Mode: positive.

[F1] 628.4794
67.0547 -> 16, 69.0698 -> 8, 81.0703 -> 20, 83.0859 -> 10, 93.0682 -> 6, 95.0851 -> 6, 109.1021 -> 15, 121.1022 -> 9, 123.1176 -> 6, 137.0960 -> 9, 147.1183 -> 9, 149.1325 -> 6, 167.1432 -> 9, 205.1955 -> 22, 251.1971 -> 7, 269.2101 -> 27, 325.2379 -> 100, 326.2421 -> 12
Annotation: Ion formula probably C35H66NO8+. A better scan would help confirm this. tR 6.6 min.
Fragment ions: 325.2379 = C19H33O4+; 269.2101 = C16H29O3+; 205.1955 = C15H25+; 167.1432 = C11H19O+; 149.1325 = C11H17+; 137.0960 = C9H13O+; 123.1176 = C9H15+; 95.0851 = C7H11+; 83.0859 = C6H11+; 81.0703 = C6H9+; 69.0698 = C5H9+; 67.0547 = C5H7+

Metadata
Sample origin: Thapsia garganica
Preparation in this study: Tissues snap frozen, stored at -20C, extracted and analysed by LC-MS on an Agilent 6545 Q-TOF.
Dataset: Thapsia Chemical Defense
